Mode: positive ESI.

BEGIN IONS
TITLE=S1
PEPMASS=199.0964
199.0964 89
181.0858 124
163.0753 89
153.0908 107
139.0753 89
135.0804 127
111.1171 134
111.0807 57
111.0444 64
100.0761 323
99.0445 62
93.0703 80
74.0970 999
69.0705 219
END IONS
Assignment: Likely formula C10H14O4 ([M+H]+, ion C10H15O4+). Much of the strong signal is not assigned to this ion. Retention time: 303 s.

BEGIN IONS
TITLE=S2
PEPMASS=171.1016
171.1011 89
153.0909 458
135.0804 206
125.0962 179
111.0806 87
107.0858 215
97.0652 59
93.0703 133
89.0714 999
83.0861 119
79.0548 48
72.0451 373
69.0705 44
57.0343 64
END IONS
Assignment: Likely formula C9H14O3 ([M+H]+, ion C9H15O3+). Retention time: 72 s.

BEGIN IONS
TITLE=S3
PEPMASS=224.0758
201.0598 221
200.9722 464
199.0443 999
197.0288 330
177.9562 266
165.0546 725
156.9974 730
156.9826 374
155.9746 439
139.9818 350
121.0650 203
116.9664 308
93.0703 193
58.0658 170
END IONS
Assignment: By mass alone: 121.0650 C8H9O+, 93.0703 C7H9+, 58.0658 C3H8N+. Retention time: 86 s.

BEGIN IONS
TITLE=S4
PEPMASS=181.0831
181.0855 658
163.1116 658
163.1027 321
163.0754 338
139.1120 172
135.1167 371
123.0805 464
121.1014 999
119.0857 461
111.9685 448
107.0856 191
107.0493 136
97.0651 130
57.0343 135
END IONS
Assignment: Tentative composition C8H14NaO3+. This spectrum alone may not be enough to confirm it. Retention time: 79 s.

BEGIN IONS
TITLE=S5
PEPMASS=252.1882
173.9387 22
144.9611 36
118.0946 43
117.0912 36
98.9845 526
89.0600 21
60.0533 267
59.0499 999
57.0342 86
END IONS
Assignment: Likely formula C12H26O5 ([M+H]+, ion C12H27O5+). What was isolated is the M+1 isotope of that ion. Estimated probability 0.85. Retention time: 78 s.

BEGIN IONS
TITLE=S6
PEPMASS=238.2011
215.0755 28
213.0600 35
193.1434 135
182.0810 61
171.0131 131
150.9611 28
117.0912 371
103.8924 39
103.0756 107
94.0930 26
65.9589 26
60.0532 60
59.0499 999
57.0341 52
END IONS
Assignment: Likely formula C11H24O4 ([M+NH4]+, ion C11H28NO4+). Likely class: Organooxygen compounds. Estimated probability 0.77. Retention time: 71 s.
Fragment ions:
- 57.0341 = C3H5O+
- 59.0499 = C3H7O+
- 103.0756 = C5H11O2+
- 117.0912 = C6H13O2+
- 193.1434 = C9H21O4+ (loss of C2H7N)

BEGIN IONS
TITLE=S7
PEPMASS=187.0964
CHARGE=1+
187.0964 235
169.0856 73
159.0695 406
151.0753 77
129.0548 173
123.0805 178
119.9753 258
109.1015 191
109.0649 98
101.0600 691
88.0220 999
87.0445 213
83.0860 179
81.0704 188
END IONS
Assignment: The ion is C9H15O4+. Estimated probability 0.99. Retention time: 298 s.
Fragment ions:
- 81.0704 = C6H9+
- 83.0860 = C6H11+
- 87.0445 = C4H7O2+
- 101.0600 = C5H9O2+ (loss of C4H6O2)
- 109.0649 = C7H9O+ (loss of C2H6O3)
- 109.1015 = C8H13+ (loss of CH2O4)
- 123.0805 = C8H11O+ (loss of CH2O2 + H2O)
- 129.0548 = C6H9O3+ (loss of C3H6O)
- 151.0753 = C9H11O2+ (loss of 2 H2O)
- 169.0856 = C9H13O3+ (loss of H2O)
- 187.0964 = precursor
Ranked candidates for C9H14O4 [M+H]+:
- 0.14 6-oxo-6-prop-2-enoxyhexanoic acid, C=CCOC(=O)CCCCC(=O)O
- 0.08 2-methyl-1,4-dioxecane-5,10-dione, CC1COC(=O)CCCCC(=O)O1
- 0.78 not listed

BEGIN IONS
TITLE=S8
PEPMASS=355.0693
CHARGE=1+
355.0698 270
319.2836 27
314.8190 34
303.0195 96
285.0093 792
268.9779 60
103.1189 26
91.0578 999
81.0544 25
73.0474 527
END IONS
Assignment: Likely siloxane background ion. Estimated probability 0.95. Retention time: 86 s.

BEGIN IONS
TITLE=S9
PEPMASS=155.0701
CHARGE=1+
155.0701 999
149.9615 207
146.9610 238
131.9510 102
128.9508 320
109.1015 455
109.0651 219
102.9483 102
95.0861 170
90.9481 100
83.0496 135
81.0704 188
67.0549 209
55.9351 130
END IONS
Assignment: Tentative composition C8H11O3+. Retention time: 81 s.

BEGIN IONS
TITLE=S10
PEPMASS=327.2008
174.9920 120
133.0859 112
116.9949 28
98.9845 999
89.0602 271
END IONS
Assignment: The ion is C14H31O8+. Much of the strong signal is not assigned to this ion. Retention time: 64 s.

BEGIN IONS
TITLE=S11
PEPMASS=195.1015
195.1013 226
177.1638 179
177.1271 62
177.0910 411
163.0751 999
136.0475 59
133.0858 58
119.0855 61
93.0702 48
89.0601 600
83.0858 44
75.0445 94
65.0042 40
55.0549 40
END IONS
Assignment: Tentative composition C11H15O3+. This spectrum alone may not be enough to confirm it. Estimated probability 0.84. Retention time: 95 s.
Fragment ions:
- 55.0549 = C4H7+
- 75.0445 = C3H7O2+
- 83.0858 = C6H11+
- 93.0702 = C7H9+
- 119.0855 = C9H11+ (loss of C2H4O3)
- 163.0751 = C10H11O2+ (loss of CH4O)
- 177.0910 = C11H13O2+ (loss of H2O)
- 195.1013 = precursor

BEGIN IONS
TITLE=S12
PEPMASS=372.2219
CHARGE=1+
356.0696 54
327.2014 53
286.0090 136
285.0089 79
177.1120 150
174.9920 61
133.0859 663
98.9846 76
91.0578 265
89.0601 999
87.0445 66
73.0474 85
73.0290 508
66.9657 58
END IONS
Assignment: Likely formula C15H30O9 ([M+NH4]+, ion C15H34NO9+). Likely class: Carboxylic acids and derivatives. Estimated probability 0.80. Retention time: 64 s.
Fragment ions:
- 73.0290 = C3H5O2+
- 87.0445 = C4H7O2+
- 89.0601 = C4H9O2+
- 133.0859 = C6H13O3+
- 177.1120 = C8H17O4+
- 327.2014 = C14H31O8+ (loss of CH3NO)
Ranked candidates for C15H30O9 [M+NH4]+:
- 0.20 O=C(O)CCOCCOCCOCCOCCOCCOCCO
- 0.10 O=COCCOCCOCCOCCOCCOCCOCCO (in silico)
- 0.70 not listed

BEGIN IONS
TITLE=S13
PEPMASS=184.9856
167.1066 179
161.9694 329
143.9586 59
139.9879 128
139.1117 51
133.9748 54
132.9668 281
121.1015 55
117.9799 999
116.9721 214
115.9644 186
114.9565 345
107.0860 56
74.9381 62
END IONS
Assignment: Likely inorganic or metal-containing ion. Estimated probability 0.80. Retention time: 175 s.

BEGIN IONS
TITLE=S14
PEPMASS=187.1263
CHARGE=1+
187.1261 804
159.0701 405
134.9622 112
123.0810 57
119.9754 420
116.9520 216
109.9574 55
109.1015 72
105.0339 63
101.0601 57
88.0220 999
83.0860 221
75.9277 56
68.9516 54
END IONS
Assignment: By mass alone: 109.1015 C8H13+, 83.0860 C6H11+. Retention time: 254 s.

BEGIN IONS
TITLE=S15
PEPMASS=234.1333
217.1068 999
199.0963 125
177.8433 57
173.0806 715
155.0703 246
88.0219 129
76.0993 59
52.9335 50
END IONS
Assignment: [M+NH4]+ of C10H16O5, probably Lactone G (AA-DEG), O=C1CCCCC(=O)OCCOCCO1. Estimated probability 0.89. Retention time: 78 s.
Fragment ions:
- 155.0703 = C8H11O3+ (loss of C2H9NO2)
- 173.0806 = C8H13O4+ (loss of C2H7NO)
- 199.0963 = C10H15O4+ (loss of H2O + NH3)
- 217.1068 = C10H17O5+ (loss of NH3)
Ranked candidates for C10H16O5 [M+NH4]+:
- 0.89 Lactone G (AA-DEG), O=C1CCCCC(=O)OCCOCCO1
- 0.11 not listed

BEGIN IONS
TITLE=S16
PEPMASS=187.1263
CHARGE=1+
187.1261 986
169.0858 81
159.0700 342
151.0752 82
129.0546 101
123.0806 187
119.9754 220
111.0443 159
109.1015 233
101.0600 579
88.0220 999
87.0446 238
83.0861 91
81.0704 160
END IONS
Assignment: By mass alone: 109.1015 C8H13+, 83.0861 C6H11+, 81.0704 C6H9+. Retention time: 297 s.

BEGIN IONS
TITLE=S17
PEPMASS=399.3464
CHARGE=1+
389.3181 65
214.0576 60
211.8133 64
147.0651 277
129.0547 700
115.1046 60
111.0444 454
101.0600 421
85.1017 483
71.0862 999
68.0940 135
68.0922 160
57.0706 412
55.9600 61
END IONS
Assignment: Likely formula C24H46O4 ([M+H]+, ion C24H47O4+). Likely class: Fatty Acyls. Estimated probability 0.98. Retention time: 307 s.
Fragment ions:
- 57.0706 = C4H9+
- 71.0862 = C5H11+
- 85.1017 = C6H13+
- 101.0600 = C5H9O2+
- 111.0444 = C6H7O2+
- 129.0547 = C6H9O3+
- 147.0651 = C6H11O4+
Ranked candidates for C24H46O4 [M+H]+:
- 0.16 bis(7-methyloctyl) hexanedioate, CC(C)CCCCCCOC(=O)CCCCC(=O)OCCCCCCC(C)C
- 0.03 dinonyl hexanedioate, CCCCCCCCCOC(=O)CCCCC(=O)OCCCCCCCCC
- 0.81 not listed

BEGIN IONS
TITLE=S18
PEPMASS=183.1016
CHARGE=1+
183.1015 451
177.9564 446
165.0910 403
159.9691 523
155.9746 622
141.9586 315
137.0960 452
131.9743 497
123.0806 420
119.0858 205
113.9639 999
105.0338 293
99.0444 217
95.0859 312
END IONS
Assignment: Likely formula C10H14O3 ([M+H]+, ion C10H15O3+). Much of the strong signal is not assigned to this ion. Retention time: 75 s.

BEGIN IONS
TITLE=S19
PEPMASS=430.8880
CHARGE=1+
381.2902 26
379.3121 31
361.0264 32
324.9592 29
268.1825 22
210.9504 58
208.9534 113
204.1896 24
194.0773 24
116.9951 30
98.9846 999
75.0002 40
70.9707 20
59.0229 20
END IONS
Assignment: Likely inorganic or metal-containing ion. Estimated probability 0.80. Retention time: 115 s.

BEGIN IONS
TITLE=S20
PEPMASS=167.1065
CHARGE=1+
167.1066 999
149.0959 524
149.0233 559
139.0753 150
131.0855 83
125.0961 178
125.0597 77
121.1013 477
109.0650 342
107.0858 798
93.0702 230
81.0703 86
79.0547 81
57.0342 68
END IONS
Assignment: Likely formula C10H14O2 ([M+H]+, ion C10H15O2+). Estimated probability 0.76. Retention time: 284 s.
Fragment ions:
- 57.0342 = C3H5O+
- 79.0547 = C6H7+ (loss of C4H8O2)
- 81.0703 = C6H9+ (loss of C4H6O2)
- 93.0702 = C7H9+ (loss of C3H6O2)
- 107.0858 = C8H11+ (loss of C2H4O2)
- 109.0650 = C7H9O+ (loss of C3H6O)
- 121.1013 = C9H13+ (loss of CH2O2)
- 125.0597 = C7H9O2+ (loss of C3H6)
- 125.0961 = C8H13O+ (loss of C2H2O)
- 131.0855 = C10H11+ (loss of 2 H2O)
- 139.0753 = C8H11O2+ (loss of C2H4)
- 149.0959 = C10H13O+ (loss of H2O)
- 167.1066 = precursor

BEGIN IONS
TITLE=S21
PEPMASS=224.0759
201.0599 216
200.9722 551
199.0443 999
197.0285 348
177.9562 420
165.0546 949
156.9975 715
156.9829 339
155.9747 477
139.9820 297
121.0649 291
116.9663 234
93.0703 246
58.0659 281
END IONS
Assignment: By mass alone: 121.0649 C8H9O+, 93.0703 C7H9+, 58.0659 C3H8N+. Retention time: 276 s.

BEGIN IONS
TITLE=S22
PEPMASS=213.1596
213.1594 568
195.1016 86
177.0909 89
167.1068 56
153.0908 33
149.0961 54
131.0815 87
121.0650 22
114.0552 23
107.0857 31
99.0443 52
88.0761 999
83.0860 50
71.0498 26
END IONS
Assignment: [M+H]+ of C11H20N2O2; a weak lead is N-cyclohexylmorpholine-4-carboxamide, O=C(NC1CCCCC1)N1CCOCC1 or something close to it. Estimated probability 0.52. Retention time: 312 s.
Fragment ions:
- 83.0860 = C6H11+
- 88.0761 = C4H10NO+
- 99.0443 = C5H7O2+
- 131.0815 = C5H11N2O2+ (loss of C6H10)
- 149.0961 = C10H13O+ (loss of CH8N2O)
- 167.1068 = C10H15O2+ (loss of CH6N2)
- 213.1594 = precursor
Ranked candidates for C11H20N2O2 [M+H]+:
- 0.30 N-cyclohexylmorpholine-4-carboxamide, O=C(NC1CCCCC1)N1CCOCC1
- 0.70 not listed

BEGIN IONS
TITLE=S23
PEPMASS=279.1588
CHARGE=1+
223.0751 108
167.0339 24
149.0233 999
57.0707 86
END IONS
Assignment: [M+H]+ of C16H22O4; a weak lead is MEHP, CCCCC(CC)COC(=O)c1ccccc1C(=O)O or something close to it. Estimated probability 0.64. Retention time: 198 s.
Fragment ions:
- 57.0707 = C4H9+
- 149.0233 = C8H5O3+
Ranked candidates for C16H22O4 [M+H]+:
- 0.32 MEHP, CCCCC(CC)COC(=O)c1ccccc1C(=O)O
- 0.04 Octyl hydrogen phthalate, CCCCCCCCOC(=O)c1ccccc1C(=O)O
- 0.64 not listed

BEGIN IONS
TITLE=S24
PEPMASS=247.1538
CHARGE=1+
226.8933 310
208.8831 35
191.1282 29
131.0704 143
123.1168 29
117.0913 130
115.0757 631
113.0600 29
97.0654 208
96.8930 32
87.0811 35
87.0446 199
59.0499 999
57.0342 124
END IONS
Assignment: Likely formula C12H22O5 ([M+H]+, ion C12H23O5+). Estimated probability 0.71. Retention time: 75 s.
Fragment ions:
- 57.0342 = C3H5O+
- 59.0499 = C3H7O+
- 87.0446 = C4H7O2+
- 97.0654 = C6H9O+
- 115.0757 = C6H11O2+
- 117.0913 = C6H13O2+
- 131.0704 = C6H11O3+

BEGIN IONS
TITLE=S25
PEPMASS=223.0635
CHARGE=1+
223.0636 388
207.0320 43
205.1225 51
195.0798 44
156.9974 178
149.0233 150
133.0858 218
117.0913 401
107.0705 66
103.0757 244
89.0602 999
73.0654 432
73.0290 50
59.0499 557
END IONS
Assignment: By mass alone: 117.0913 C6H13O2+, 107.0705 C4H11O3+, 103.0757 C5H11O2+, 89.0602 C4H9O2+, 73.0654 C4H9O+, 59.0499 C3H7O+. Often a marker: 89.0602 (polyethylene glycol unit); isomers are possible. Retention time: 72 s.

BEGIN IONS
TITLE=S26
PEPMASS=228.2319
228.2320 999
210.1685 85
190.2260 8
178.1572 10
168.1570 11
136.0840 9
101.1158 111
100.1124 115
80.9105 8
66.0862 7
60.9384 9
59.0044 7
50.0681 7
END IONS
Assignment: Tentative composition C14H30NO+. This spectrum alone may not be enough to confirm it. Retention time: 79 s.

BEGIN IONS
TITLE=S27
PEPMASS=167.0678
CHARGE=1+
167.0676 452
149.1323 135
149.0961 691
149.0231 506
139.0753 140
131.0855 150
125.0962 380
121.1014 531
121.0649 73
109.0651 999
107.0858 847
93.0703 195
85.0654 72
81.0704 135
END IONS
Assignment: Tentative composition C7H12NaO3+. Another ion of the same compound would help confirm this. Retention time: 68 s.

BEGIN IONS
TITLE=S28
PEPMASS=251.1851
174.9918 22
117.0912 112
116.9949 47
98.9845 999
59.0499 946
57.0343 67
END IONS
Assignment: Likely formula C12H26O5 ([M+H]+, ion C12H27O5+). Likely class: Organooxygen compounds. Estimated probability 0.96. Retention time: 78 s.
Fragment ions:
- 57.0343 = C3H5O+
- 59.0499 = C3H7O+
- 117.0912 = C6H13O2+
Ranked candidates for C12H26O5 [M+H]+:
- 0.46 Tetrapropylene glycol, CC(O)COC(C)COC(C)COC(C)CO
- 0.10 3-[3-[3-(3-hydroxypropoxy)propoxy]propoxy]propan-1-ol, OCCCOCCCOCCCOCCCO
- 0.06 CC(O)COCC(C)OC(C)COCC(C)O
- 0.06 CC(O)COC(C)COCC(C)OCC(C)O
- 0.06 1-[2-[2-(2-hydroxypropoxy)propoxy]propoxy]propan-2-ol, CC(O)COCC(C)OCC(C)OCC(C)O
- 0.26 not listed

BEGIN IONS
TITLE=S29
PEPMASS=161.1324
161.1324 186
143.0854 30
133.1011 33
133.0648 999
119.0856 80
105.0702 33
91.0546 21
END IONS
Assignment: The ion is C12H17+. Retention time: 286 s.

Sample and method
Acquired on: Q Exactive
Run type: blank
Dataset: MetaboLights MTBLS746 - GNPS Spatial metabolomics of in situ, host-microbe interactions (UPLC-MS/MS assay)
Keywords: GNPS Metabolomics MetaboLights
Accession: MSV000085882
